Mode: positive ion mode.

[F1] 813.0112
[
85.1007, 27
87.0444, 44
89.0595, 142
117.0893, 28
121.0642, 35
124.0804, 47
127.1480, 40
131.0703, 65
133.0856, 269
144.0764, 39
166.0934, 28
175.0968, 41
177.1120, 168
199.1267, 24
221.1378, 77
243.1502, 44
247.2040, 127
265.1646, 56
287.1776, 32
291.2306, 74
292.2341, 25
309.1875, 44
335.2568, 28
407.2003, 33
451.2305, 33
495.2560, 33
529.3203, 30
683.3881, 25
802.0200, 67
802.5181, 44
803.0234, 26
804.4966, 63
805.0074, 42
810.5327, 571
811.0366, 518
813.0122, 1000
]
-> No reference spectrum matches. No formula scored well. Low-mass fragments fit 131.0703 C6H11O3+, 127.1480 C9H19+, 89.0595 C4H9O2+, 87.0444 C4H7O2+. Commonly read as 89.0595 (polyethylene glycol unit), though other structures fit. Retention time: 6.2 min.

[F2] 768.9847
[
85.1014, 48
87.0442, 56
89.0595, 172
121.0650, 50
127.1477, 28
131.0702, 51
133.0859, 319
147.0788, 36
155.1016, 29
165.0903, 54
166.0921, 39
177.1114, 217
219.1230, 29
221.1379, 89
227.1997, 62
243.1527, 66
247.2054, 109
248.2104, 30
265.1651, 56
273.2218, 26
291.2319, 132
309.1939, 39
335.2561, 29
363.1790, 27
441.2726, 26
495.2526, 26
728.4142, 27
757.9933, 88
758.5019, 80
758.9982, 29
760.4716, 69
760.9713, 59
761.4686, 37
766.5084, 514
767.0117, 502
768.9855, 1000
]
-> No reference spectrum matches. No formula scored well. Low-mass fragments fit 133.0859 C6H13O3+, 131.0702 C6H11O3+, 127.1477 C9H19+, 121.0650 C8H9O+, 89.0595 C4H9O2+, 87.0442 C4H7O2+, 85.1014 C6H13+. Commonly read as 133.0859 (polyethylene glycol unit), 89.0595 (polyethylene glycol unit), though other structures fit. Retention time: 6.2 min.

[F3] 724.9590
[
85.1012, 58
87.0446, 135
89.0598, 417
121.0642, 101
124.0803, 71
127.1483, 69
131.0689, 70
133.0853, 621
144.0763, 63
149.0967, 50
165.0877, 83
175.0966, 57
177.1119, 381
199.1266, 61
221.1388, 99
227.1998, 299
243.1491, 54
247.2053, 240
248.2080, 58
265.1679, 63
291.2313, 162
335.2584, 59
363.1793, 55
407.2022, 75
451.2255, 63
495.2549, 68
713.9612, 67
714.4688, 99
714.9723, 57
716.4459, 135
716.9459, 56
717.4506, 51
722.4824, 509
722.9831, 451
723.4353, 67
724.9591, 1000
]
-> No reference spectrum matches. No formula scored well. Low-mass fragments fit 149.0967 C10H13O+, 144.0763 C5H10N3O2+, 127.1483 C9H19+, 89.0598 C4H9O2+, 87.0446 C4H7O2+, 85.1012 C6H13+. Commonly read as 89.0598 (polyethylene glycol unit), though other structures fit. Retention time: 6.2 min.

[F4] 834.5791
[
89.0596, 107 [C4H9O2+]
133.0856, 140 [C6H13O3+]
177.1124, 98 [C8H17O4+]
227.1999, 1000 [C14H27O2+]
228.2047, 150
291.2295, 43 [C19H31O2+]
817.5565, 41
832.5452, 175
833.0490, 145
834.5789, 616 [C40H84NO16+ (precursor)]
]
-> [M+NH4]+ of C40H80O16; probably CCCCCCCCCCCC(=O)OCCOCCOCCOCCOCCOCCOCCOCCOCCOCCOCCOCCOCCOCCO or a near isomer. Class: Fatty Acyls. Confidence 0.75. Retention time: 6.2 min.
Chance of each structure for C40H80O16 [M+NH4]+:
CCCCCCCCCCCC(=O)OCCOCCOCCOCCOCCOCCOCCOCCOCCOCCOCCOCCOCCOCCO (75%)
something else (25%)

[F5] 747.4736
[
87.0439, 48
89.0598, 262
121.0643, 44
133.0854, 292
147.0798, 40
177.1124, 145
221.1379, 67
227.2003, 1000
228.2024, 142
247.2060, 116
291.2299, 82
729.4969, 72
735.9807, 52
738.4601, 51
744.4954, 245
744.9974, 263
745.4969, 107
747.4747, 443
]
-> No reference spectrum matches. Candidate ion formulas, none certain: C35H71O16+ (57% of fragment height). Low-mass fragments fit 89.0598 C4H9O2+. Commonly read as 89.0598 (polyethylene glycol unit), though other structures fit. Retention time: 6.2 min.

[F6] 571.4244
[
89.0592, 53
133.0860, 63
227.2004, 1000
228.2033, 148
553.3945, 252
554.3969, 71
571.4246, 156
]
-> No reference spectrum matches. Candidate ion formulas, none certain: C33H55N4O4+ (70% of fragment height). Low-mass fragments fit 133.0860 C6H13O3+, 89.0592 C4H9O2+. Retention time: 6.3 min.

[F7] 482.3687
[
227.2002, 1000 [C14H27O2+]
228.2033, 158
465.3413, 145 [C24H49O8+ loss of NH3]
482.3694, 89 [C24H52NO8+ (precursor)]
]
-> [M+NH4]+ of C24H48O8; probably CCCCCCCCCCCC(=O)OCCOCCOCCOCCOCCOCCO or a near isomer. Confidence 0.77. Retention time: 6.3 min.
Chance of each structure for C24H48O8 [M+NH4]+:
CCCCCCCCCCCC(=O)OCCOCCOCCOCCOCCOCCO (77%)
something else (23%)

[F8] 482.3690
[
227.2007, 1000 [C14H27O2+]
228.2038, 138
465.3417, 159 [C24H49O8+ loss of NH3]
482.3676, 78 [C24H52NO8+ (precursor)]
]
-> [M+NH4]+ of C24H48O8; probably CCCCCCCCCCCC(=O)OCCOCCOCCOCCOCCOCCO or a near isomer. Confidence 0.77. Retention time: 6.3 min.
Chance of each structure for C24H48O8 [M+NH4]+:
CCCCCCCCCCCC(=O)OCCOCCOCCOCCOCCOCCO (77%)
something else (23%)

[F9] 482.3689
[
227.2005, 1000 [C14H27O2+]
228.2044, 145
465.3412, 142 [C24H49O8+ loss of NH3]
482.3693, 78 [C24H52NO8+ (precursor)]
]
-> [M+NH4]+ of C24H48O8; probably CCCCCCCCCCCC(=O)OCCOCCOCCOCCOCCOCCO or a near isomer. Class: Fatty Acyls. Confidence 0.77. Retention time: 6.3 min.
Chance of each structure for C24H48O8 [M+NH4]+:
CCCCCCCCCCCC(=O)OCCOCCOCCOCCOCCOCCO (77%)
something else (23%)

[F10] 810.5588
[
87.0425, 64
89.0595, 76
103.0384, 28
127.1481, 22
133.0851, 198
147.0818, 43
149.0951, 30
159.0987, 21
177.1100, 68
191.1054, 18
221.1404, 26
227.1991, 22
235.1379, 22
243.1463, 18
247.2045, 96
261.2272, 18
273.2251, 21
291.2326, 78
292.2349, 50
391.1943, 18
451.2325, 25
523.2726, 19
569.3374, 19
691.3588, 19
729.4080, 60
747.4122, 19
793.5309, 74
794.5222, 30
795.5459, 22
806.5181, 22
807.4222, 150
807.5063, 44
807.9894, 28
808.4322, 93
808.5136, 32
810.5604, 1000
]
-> Tentatively CCCCCCCCCc1ccc(OCCOCCOCCOCCOCCOCCOCCOCCOCCOCCOCCOCCOCCO)cc1 (C41H76O14, [M+NH4]+). Retention time: 6.3 min.

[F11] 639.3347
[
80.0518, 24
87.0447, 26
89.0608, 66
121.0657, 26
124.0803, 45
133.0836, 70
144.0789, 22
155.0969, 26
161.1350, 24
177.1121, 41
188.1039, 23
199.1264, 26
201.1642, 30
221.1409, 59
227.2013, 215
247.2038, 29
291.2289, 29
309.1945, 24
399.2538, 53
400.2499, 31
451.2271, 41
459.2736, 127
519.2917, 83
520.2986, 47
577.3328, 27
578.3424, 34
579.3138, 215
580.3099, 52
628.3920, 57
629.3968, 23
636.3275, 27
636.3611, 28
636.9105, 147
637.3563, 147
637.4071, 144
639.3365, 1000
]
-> Best ion formula, uncertain: C31H52NaO12+. A better scan would help confirm this. Retention time: 6.3 min.

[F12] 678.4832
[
85.1004, 25 [C6H13+]
87.0445, 11 [C4H7O2+]
89.0596, 89 [C4H9O2+]
103.0379, 17 [C4H7O3+]
117.0650, 11
121.0655, 46 [C8H9O+]
127.1485, 14 [C9H19+]
131.0711, 25
133.0856, 124 [C6H13O3+]
137.1279, 11
147.0816, 18
165.0882, 13
175.0960, 24 [C8H15O4+]
177.1117, 101 [C8H17O4+]
209.1185, 23 [C15H15N+•]
232.1271, 15
247.2045, 76 [C17H27O+]
265.1592, 21 [C19H21O+]
276.1598, 19 [C16H22NO3+]
283.1511, 11
291.2317, 120 [C19H31O2+]
303.1381, 12 [C21H19O2+]
323.1783, 11 [C25H23+]
379.2938, 12
557.2839, 12
597.3249, 27
617.4091, 14
661.1882, 12
661.4524, 172 [C35H65O11+ loss of NH3]
662.4609, 96
669.9429, 15
674.8544, 12
675.4220, 42
675.9039, 15
676.3990, 23
678.4783, 1000 [C35H68NO11+ (precursor)]
]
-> Ion C35H68NO11+, likely [M+NH4]+ of C35H64O11; structure open. Confidence 0.72. Retention time: 6.4 min.
Chance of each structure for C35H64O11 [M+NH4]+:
CCCCCCCCCc1ccc(OCCOCCOCCOCCOCCOCCOCCOCCOCCOCCO)cc1 (26%)
CCCCCCC(C)(C)c1ccc(OCCOCCOCCOCCOCCOCCOCCOCCOCCOCCO)cc1 (16%)
CC(C)CC(C)CC(C)c1ccc(OCCOCCOCCOCCOCCOCCOCCOCCOCCOCCO)cc1 (4%)
something else (54%)

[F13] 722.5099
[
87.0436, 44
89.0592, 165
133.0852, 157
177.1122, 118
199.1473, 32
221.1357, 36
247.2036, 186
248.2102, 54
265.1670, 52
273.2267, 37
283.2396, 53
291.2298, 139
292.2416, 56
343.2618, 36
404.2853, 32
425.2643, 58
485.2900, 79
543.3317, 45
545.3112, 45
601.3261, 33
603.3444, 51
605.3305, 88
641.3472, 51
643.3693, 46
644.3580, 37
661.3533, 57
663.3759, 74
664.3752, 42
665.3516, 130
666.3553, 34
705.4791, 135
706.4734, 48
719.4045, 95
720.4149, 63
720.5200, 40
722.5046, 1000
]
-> Composition C37H72NO12+; not identified further. A better scan would help confirm this. Retention time: 6.4 min.

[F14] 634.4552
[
85.1012, 50 [C6H13+]
87.0432, 56 [C4H7O2+]
89.0586, 173 [C4H9O2+]
117.0881, 54
119.0822, 63
121.0659, 132
133.0856, 275 [C6H13O3+]
135.1163, 59 [C10H15+]
145.1021, 36
147.1182, 42
165.0891, 56
175.1480, 35 [C13H19+]
177.1109, 78 [C8H17O4+]
200.1040, 44
201.1643, 37 [C15H21+]
203.1755, 37
218.1197, 35
221.1375, 37 [C10H21O5+]
232.1284, 35
247.2054, 151 [C17H27O+]
248.2046, 49
257.2278, 76
258.2302, 49
291.2316, 165 [C19H31O2+]
317.2493, 55
437.2856, 41
497.3071, 94
519.2869, 56
553.2982, 75
557.3265, 107
577.3384, 50
579.3091, 63
617.4254, 233 [C33H61O10+ loss of NH3]
618.4259, 63
632.3866, 46
634.4525, 1000 [C33H64NO10+ (precursor)]
]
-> Tentatively Nonoxynol-9, CCCCCCCCCc1ccc(OCCOCCOCCOCCOCCOCCOCCOCCOCCO)cc1 (C33H60O10, [M+NH4]+). Class: Phenol ethers. Confidence 0.58. Retention time: 6.4 min.
Chance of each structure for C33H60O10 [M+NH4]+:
Nonoxynol-9, CCCCCCCCCc1ccc(OCCOCCOCCOCCOCCOCCOCCOCCOCCO)cc1 (58%)
something else (42%)

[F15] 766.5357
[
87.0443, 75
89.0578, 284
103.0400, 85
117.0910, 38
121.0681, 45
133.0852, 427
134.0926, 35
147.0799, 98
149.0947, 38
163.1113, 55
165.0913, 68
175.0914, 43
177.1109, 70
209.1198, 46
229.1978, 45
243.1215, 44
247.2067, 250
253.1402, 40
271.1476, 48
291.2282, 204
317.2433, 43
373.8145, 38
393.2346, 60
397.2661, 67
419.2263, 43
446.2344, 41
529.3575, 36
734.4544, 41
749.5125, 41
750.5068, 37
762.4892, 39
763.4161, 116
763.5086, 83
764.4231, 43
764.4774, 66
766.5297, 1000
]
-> Best ion formula, uncertain: C39H76NO13+. Retention time: 6.4 min.

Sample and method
Source: Homo sapiens
Mass spectrometer: maXis impact HD
Study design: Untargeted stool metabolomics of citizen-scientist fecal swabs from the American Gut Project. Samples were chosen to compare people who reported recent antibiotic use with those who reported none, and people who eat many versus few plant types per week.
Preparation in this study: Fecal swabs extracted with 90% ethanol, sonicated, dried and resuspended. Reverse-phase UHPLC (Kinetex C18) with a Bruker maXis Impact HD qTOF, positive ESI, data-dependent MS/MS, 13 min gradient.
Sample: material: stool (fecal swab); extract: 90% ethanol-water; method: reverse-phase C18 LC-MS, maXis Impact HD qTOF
Study: American Gut Phase 1 - Metabolomics
